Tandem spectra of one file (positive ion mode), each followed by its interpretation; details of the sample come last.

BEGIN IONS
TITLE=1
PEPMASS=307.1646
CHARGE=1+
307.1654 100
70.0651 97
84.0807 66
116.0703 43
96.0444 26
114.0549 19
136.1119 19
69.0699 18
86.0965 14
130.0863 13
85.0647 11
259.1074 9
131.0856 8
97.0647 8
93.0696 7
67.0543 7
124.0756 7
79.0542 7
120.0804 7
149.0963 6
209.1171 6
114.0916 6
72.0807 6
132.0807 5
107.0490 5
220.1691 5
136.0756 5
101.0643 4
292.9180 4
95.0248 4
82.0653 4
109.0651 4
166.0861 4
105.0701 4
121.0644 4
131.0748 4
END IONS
Ion formula probably C16H23N2O4+. This ion alone may not settle the call. (p = 0.79). Retention time: 3.6 min.
Peaks: 67.0543 C5H7+; 69.0699 C5H9+; 70.0651 C4H8N+; 72.0807 C4H10N+; 79.0542 C6H7+; 82.0653 C5H8N+; 84.0807 C5H10N+; 85.0647 C5H9O+; 86.0965 C5H12N+; 93.0696 C7H9+; 95.0248 C4H3N2O+; 96.0444 C5H6NO+; 97.0647 C6H9O+; 105.0701 C8H9+; 107.0490 C7H7O+; 109.0651 C7H9O+; 114.0549 C5H8NO2+; 114.0916 C6H12NO+; 116.0703 C5H10NO2+; 120.0804 C8H10N+; 121.0644 C8H9O+; 124.0756 C7H10NO+; 130.0863 C6H12NO2+; 131.0856 C10H11+; 132.0807 C9H10N+; 136.0756 C8H10NO+; 136.1119 C9H14N+; 149.0963 C10H13O+; 166.0861 C9H12NO2+; 209.1171 C12H17O3+ loss of C4H6N2O; 220.1691 C14H22NO+ loss of C2HNO3; 259.1074 C14H15N2O3+ loss of C2H8O; 307.1654 C16H23N2O4+ precursor

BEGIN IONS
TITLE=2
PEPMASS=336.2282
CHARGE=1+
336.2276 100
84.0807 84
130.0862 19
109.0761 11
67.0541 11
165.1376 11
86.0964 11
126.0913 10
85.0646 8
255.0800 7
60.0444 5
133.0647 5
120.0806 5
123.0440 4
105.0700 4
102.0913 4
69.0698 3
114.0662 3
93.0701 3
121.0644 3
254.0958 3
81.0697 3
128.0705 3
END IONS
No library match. Formula candidates: C18H30N3O3+ (87% of fragment height). Small ions: 130.0862 C6H12NO2+, 126.0913 C7H12NO+, 120.0806 C8H10N+, 109.0761 C6H9N2+, 86.0964 C5H12N+, 85.0646 C5H9O+, 84.0807 C5H10N+, 67.0541 C5H7+, 60.0444 C2H6NO+. Often a marker: 84.0807 (lysine or pipecolate immonium); isomers are possible. Retention time: 4.2 min.

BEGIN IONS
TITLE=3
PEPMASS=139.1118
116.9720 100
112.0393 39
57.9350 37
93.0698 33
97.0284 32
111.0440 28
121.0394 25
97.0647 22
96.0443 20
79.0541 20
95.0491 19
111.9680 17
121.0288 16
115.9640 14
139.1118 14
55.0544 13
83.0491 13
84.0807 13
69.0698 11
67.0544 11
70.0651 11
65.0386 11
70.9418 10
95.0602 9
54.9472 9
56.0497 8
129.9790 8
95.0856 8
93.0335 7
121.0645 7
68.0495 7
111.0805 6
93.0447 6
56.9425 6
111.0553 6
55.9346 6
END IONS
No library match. No confident formula. Precursor loses C3H6 to 97.0647, C2H6O to 93.0698, C4H8 to 83.0491. Small ions: 111.0805 C7H11O+, 97.0647 C6H9O+, 95.0856 C7H11+, 95.0602 C5H7N2+, 95.0491 C6H7O+, 93.0698 C7H9+, 84.0807 C5H10N+, 83.0491 C5H7O+, 79.0541 C6H7+, 70.0651 C4H8N+, 69.0698 C5H9+, 68.0495 C4H6N+, 67.0544 C5H7+, 65.0386 C5H5+, 55.0544 C4H7+. Retention time: 1.0 min.

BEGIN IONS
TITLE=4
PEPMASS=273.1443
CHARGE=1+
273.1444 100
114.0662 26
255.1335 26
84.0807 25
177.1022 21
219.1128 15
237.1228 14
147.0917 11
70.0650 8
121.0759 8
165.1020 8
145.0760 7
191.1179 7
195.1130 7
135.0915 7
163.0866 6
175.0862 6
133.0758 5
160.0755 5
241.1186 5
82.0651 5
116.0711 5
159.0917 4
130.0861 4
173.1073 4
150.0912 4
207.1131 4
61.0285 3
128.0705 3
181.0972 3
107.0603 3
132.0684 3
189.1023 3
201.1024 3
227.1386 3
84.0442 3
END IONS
Ion C12H21N2O5+, likely [M+H]+ of C12H20N2O5; structure open. Likely class: Diazines. (p = 0.99). Retention time: 1.1 min.
Candidates for C12H20N2O5 [M+H]+, with the chance of each: 4-[5-(3,4-dihydroxybutyl)pyrazin-2-yl]butane-1,2,3-triol, OCC(O)CCc1cnc(CC(O)C(O)CO)cn1 (0.26); not listed (0.74)
Peaks: 61.0285 C2H5O2+; 70.0650 C4H8N+; 82.0651 C5H8N+; 84.0442 C4H6NO+; 84.0807 C5H10N+; 107.0603 C6H7N2+; 121.0759 C7H9N2+; 128.0705 C6H10NO2+; 130.0861 C6H12NO2+; 132.0684 C8H8N2+•; 133.0758 C8H9N2+; 135.0915 C8H11N2+; 145.0760 C9H9N2+; 147.0917 C9H11N2+; 150.0912 C9H12NO+; 159.0917 C10H11N2+; 160.0755 C10H10NO+; 163.0866 C9H11N2O+; 165.1020 C9H13N2O+; 173.1073 C11H13N2+; 175.0862 C10H11N2O+ loss of C2H10O4; 177.1022 C10H13N2O+ loss of C2H8O4; 181.0972 C9H13N2O2+ loss of C3H8O3; 189.1023 C11H13N2O+ loss of CH8O4; 191.1179 C11H15N2O+ loss of CH6O4; 195.1130 C10H15N2O2+ loss of C2H6O3; 201.1024 C12H13N2O+ loss of H8O4; 207.1131 C11H15N2O2+ loss of CH6O3; 219.1128 C12H15N2O2+ loss of 3 H2O; 227.1386 C11H19N2O3+ loss of CH2O2; 237.1228 C12H17N2O3+ loss of 2 H2O; 241.1186 C11H17N2O4+ loss of CH4O; 255.1335 C12H19N2O4+ loss of H2O; 273.1444 C12H21N2O5+ precursor

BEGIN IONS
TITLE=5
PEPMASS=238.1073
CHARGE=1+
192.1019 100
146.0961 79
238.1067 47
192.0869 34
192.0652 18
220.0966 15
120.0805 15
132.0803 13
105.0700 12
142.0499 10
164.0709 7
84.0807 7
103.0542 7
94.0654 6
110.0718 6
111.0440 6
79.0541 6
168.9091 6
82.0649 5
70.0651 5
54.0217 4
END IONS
[M+H]+ of C12H15NO4; a weak lead is 1-carboxyethylphenylalanine, CC(NC(Cc1ccccc1)C(=O)O)C(=O)O or something close to it. Likely class: Carboxylic acids and derivatives. (p = 0.55). Retention time: 1.9 min.
Candidates for C12H15NO4 [M+H]+, with the chance of each: 1-carboxyethylphenylalanine, CC(NC(Cc1ccccc1)C(=O)O)C(=O)O (0.27); not listed (0.73)
Peaks: 70.0651 C4H8N+; 79.0541 C6H7+; 82.0649 C5H8N+; 84.0807 C5H10N+; 94.0654 C6H8N+; 103.0542 C8H7+; 105.0700 C8H9+; 111.0440 C6H7O2+; 120.0805 C8H10N+; 132.0803 C9H10N+; 142.0499 C6H8NO3+ loss of C6H8O; 146.0961 C10H12N+ loss of C2H4O4; 164.0709 C9H10NO2+ loss of C3H6O2; 192.0652 C10H10NO3+ loss of C2H6O; 192.1019 C11H14NO2+ loss of CH2O2; 220.0966 C12H14NO3+ loss of H2O; 238.1067 C12H16NO4+ precursor

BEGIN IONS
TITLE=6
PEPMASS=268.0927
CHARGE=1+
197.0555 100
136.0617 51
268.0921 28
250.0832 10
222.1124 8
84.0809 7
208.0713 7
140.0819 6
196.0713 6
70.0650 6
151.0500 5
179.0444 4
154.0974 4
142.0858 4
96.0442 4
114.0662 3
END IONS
Ion C11H14N3O5+, likely [M+H]+ of C11H13N3O5; structure open. (p = 0.73). Retention time: 1.7 min.
Peaks: 70.0650 C4H8N+; 84.0809 C5H10N+; 140.0819 C6H10N3O+; 151.0500 C7H7N2O2+; 179.0444 C8H7N2O3+ loss of C3H7NO2; 196.0713 C8H10N3O3+ loss of C3H4O2; 197.0555 C8H9N2O4+ loss of C3H5NO; 208.0713 C9H10N3O3+ loss of C2H4O2; 268.0921 C11H14N3O5+ precursor

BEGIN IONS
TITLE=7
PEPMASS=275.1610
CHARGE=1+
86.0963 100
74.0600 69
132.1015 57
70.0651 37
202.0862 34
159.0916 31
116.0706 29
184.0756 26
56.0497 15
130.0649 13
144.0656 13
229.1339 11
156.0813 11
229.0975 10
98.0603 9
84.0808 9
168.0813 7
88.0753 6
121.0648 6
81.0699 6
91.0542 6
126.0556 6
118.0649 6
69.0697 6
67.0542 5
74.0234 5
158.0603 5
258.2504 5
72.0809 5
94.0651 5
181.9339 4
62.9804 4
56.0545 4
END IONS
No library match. Formula candidates: C12H23N2O5+ (78% of fragment height). Small ions: 144.0656 C6H10NO3+, 126.0556 C6H8NO2+, 121.0648 C8H9O+, 116.0706 C5H10NO2+, 98.0603 C5H8NO+, 91.0542 C7H7+, 88.0753 C4H10NO+, 86.0963 C5H12N+, 84.0808 C5H10N+, 81.0699 C6H9+, 74.0600 C3H8NO+, 74.0234 C2H4NO2+, 70.0651 C4H8N+, 69.0697 C5H9+, 67.0542 C5H7+, 56.0497 C3H6N+. Often a marker: 70.0651 (proline immonium); isomers are possible. Retention time: 3.7 min.

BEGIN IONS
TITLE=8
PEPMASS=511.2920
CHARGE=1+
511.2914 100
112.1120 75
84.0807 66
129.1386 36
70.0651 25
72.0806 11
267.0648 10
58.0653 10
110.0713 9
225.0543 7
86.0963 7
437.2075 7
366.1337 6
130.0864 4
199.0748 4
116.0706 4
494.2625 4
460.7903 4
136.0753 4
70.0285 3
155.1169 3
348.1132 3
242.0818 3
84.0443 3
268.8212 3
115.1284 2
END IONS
Ion formula probably C28H39N4O5+. This ion alone may not settle the call. (p = 0.74). Retention time: 3.2 min.
Peaks: 58.0653 C3H8N+; 70.0285 C3H4NO+; 70.0651 C4H8N+; 72.0806 C4H10N+; 84.0807 C5H10N+; 86.0963 C5H12N+; 110.0713 C5H8N3+; 112.1120 C7H14N+; 116.0706 C5H10NO2+; 129.1386 C7H17N2+; 130.0864 C6H12NO2+; 136.0753 C8H10NO+; 155.1169 C8H15N2O+; 199.0748 C13H11O2+; 225.0543 C14H9O3+; 242.0818 C14H12NO3+; 267.0648 C16H11O4+; 366.1337 C21H20NO5+; 437.2075 C25H29N2O5+ loss of C3H10N2; 494.2625 C28H36N3O5+ loss of NH3; 511.2914 C28H39N4O5+ precursor

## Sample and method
Source: Mus musculus
Instrument: Q Exactive
Run details: strain: C57BL/6J; material: feces; method: Q Exactive
Title: Hyperglycemic Gut Antibiotic Resilience
Tags: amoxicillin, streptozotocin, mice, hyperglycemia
